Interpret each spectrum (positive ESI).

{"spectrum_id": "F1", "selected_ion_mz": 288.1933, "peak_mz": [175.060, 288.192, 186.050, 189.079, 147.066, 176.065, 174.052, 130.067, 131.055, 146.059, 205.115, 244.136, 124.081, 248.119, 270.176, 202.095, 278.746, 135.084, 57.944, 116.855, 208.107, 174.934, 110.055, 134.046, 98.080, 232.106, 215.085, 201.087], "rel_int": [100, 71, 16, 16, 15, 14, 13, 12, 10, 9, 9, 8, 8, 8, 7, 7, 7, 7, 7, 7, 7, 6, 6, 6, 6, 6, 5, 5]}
Ion formula C18H26NO2+; adduct and structure open. This scan alone may not settle the call. Some main peaks are unassigned, so the spectrum may be mixed. Retention 715 s.

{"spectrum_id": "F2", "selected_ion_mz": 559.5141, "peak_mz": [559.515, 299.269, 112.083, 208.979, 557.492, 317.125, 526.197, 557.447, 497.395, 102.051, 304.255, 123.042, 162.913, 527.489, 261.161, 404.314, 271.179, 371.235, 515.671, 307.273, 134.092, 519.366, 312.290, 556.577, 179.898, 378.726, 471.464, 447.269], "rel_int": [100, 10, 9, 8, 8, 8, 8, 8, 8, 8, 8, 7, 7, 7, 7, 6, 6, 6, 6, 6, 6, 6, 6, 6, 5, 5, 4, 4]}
Ion formula C34H68N2NaO2+; adduct and structure open. Another ion of the same compound would help confirm this. Retention 643 s.

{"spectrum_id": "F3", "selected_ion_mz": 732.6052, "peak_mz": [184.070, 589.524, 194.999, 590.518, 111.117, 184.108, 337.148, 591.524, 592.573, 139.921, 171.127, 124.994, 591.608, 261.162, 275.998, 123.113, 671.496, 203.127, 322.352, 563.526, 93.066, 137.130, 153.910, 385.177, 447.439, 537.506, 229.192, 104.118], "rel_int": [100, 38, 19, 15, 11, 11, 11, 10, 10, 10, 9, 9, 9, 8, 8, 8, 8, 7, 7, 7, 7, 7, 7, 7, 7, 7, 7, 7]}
By mass alone: 111.117 C8H15+, 104.118 C4H14N3+. Retention 634 s.

{"spectrum_id": "F4", "selected_ion_mz": 714.5017, "peak_mz": [577.519, 339.282, 109.099, 576.496, 265.256, 164.002, 642.525, 536.508, 264.264, 95.079, 308.298, 173.195, 578.522, 575.498, 151.164, 531.445, 97.097, 111.114, 199.162, 573.534, 272.241, 282.280, 249.203, 465.187, 545.352, 462.281, 573.485, 383.211], "rel_int": [100, 26, 19, 18, 15, 14, 13, 12, 11, 10, 10, 10, 10, 9, 9, 9, 9, 9, 9, 9, 9, 9, 8, 8, 8, 8, 8, 8], "annotation": ["C37H69O4+", "", "", "C36H66NO4+", "", "", "", "", "", "", "", "", "", "C37H67O4+", "", "", "", "", "", "", "", "C18H36NO+", "", "", "", "", "C37H65O4+", ""]}
Tentatively the lipid PA 36:4 (C39H69O8P, [M+NH4]+). This scan alone may not settle the call. Confidence 0.66. Retention 663 s.

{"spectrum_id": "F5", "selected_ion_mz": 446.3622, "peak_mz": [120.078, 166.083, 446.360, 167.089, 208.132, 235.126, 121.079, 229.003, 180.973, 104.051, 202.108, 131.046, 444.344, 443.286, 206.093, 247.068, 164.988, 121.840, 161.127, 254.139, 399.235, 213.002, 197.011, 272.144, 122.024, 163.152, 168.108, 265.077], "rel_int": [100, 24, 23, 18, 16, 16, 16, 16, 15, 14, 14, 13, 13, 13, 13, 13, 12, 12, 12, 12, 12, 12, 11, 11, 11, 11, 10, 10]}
Ion C28H48NO3+, likely [M+H]+ of C28H47NO3; structure open. Some main peaks are unassigned, so the spectrum may be mixed. Retention 592 s.

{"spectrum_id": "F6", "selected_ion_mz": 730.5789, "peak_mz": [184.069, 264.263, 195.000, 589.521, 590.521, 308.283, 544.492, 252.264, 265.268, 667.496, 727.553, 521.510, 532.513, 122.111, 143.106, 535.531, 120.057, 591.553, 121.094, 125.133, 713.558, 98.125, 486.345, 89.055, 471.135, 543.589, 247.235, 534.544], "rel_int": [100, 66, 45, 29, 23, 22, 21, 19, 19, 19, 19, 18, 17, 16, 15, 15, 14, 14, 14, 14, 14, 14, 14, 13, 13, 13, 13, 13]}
By mass alone: 125.133 C9H17+. Retention 674 s.

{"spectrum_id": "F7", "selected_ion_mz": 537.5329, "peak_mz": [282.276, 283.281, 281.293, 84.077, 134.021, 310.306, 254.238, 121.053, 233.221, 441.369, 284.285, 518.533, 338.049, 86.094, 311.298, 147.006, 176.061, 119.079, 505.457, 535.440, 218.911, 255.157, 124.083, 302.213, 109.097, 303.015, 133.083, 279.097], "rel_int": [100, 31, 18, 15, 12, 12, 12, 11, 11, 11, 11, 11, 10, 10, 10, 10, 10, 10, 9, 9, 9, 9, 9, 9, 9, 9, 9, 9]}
Best ion formula, uncertain: C34H69N2O2+. This scan alone may not settle the call. Retention 682 s.

{"spectrum_id": "F8", "selected_ion_mz": 565.5677, "peak_mz": [310.308, 282.280, 311.311, 281.295, 327.335, 309.327, 299.302, 563.334, 281.805, 134.021, 328.351, 319.045, 284.301, 286.264, 254.051, 282.235, 176.109, 329.339, 425.391, 80.941, 521.464, 549.332, 562.402, 394.397, 505.356, 128.846, 366.655, 177.081], "rel_int": [100, 59, 28, 27, 25, 24, 17, 14, 13, 12, 11, 11, 11, 11, 11, 11, 10, 10, 10, 10, 10, 10, 10, 9, 9, 9, 9, 9], "annotation": ["C20H40NO+", "C18H36NO+", "", "C18H37N2+", "C20H43N2O+", "C20H41N2+", "C18H39N2O+", "", "", "", "", "", "", "", "", "", "", "C21H45O2+", "", "", "", "", "", "", "", "", "", ""]}
Best ion formula, uncertain: C36H73N2O2+. Confidence 0.58. Retention 653 s.
Possible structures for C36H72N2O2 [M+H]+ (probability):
- N-[2-(hexadecanoylamino)ethyl]octadecanamide, CCCCCCCCCCCCCCCCCC(=O)NCCNC(=O)CCCCCCCCCCCCCCC (0.21)
- N-[4-(hexadecanoylamino)butyl]hexadecanamide, CCCCCCCCCCCCCCCC(=O)NCCCCNC(=O)CCCCCCCCCCCCCCC (0.12)
- not listed (0.67)

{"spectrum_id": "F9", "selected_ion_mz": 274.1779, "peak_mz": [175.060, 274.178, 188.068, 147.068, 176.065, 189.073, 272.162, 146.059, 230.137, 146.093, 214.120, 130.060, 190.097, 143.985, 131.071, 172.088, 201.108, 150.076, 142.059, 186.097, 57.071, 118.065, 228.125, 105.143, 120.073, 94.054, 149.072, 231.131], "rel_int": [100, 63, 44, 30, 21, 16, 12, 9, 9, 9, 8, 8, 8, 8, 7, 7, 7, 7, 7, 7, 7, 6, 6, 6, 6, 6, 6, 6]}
By mass alone: 118.065 C8H8N+. Retention 648 s.

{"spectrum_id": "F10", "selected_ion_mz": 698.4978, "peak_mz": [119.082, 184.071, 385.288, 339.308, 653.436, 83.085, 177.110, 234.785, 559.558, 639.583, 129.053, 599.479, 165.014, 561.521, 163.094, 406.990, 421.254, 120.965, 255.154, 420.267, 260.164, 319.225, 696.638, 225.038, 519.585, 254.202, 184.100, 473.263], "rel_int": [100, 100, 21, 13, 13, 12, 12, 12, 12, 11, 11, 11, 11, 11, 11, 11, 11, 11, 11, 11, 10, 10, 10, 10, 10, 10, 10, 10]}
Mass differences fit C2H7N to 653.436. By mass alone: 83.085 C6H11+. Retention 637 s.

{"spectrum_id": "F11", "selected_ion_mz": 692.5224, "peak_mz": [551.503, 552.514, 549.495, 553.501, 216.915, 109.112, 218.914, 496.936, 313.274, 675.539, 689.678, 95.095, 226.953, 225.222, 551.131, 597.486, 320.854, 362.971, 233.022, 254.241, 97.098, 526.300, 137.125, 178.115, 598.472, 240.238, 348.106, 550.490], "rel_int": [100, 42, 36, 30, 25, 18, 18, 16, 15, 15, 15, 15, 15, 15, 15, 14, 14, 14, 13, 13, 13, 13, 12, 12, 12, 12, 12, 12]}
Best ion formula, uncertain: C37H75NO8P+. Retention 790 s.

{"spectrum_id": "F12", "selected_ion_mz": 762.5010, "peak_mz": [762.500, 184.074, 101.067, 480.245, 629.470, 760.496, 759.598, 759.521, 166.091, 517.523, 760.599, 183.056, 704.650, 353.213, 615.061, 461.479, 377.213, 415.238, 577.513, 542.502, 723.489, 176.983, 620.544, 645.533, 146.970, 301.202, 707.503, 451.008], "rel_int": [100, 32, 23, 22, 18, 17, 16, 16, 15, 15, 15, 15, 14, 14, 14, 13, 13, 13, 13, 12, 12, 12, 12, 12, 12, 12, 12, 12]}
Best ion formula, uncertain: C41H74NNaO8P+. Another ion of the same compound would help confirm this. Retention 689 s.

{"spectrum_id": "F13", "selected_ion_mz": 803.6617, "peak_mz": [184.072, 185.075, 662.619, 660.600, 308.296, 537.270, 521.270, 661.603, 577.523, 522.259, 521.301, 86.102, 124.999, 473.973, 367.991, 74.026, 90.972, 184.118, 226.950, 274.978, 366.133, 747.293, 247.252, 186.073, 518.257, 523.260, 542.503, 560.994], "rel_int": [100, 15, 14, 9, 9, 9, 8, 8, 8, 6, 6, 6, 6, 6, 6, 6, 6, 6, 6, 5, 5, 5, 5, 5, 5, 5, 5, 5], "annotation": ["", "", "C39H85NO4P+", "C39H83NO4P+", "C20H38NO+", "", "", "", "", "", "", "", "", "", "", "", "", "", "", "", "", "", "", "", "", "", "", ""]}
Ion C45H92N2O7P+, likely [M+NH4]+ of C45H88NO7P; structure open. Likely class: Glycerophospholipids. Confidence 0.75. Retention 801 s.

{"spectrum_id": "F14", "selected_ion_mz": 762.5001, "peak_mz": [184.070, 762.501, 167.977, 185.071, 164.005, 168.012, 760.494, 590.536, 124.081, 186.073, 480.257, 118.081, 265.252, 302.258, 157.115, 184.109, 215.163, 647.033, 169.182, 120.961, 608.148, 133.095, 185.983, 340.293, 596.512, 135.107, 233.169, 313.292], "rel_int": [100, 61, 12, 11, 10, 9, 9, 8, 8, 7, 7, 7, 7, 7, 7, 7, 7, 7, 7, 6, 6, 6, 6, 6, 6, 6, 6, 6], "annotation": ["", "", "", "", "", "", "", "", "", "C6H13NNaO4+", "", "", "C18H33O+", "", "", "", "C12H23O3+", "", "", "", "", "", "", "", "", "", "", ""]}
Best ion formula, uncertain: C41H74NNaO8P+. Likely class: Glycerophospholipids. Another ion of the same compound would help confirm this. Confidence 0.86. Retention 626 s.

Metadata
Organism listed for the study: Homo sapiens
Instrument: maXis
Preparation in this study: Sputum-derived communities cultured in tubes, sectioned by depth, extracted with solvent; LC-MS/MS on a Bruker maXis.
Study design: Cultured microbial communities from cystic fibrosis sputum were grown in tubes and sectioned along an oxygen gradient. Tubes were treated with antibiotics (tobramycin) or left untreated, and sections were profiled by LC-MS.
Material: sputum culture section
Treatment: untreated
Title: 3D WinCF Tubes
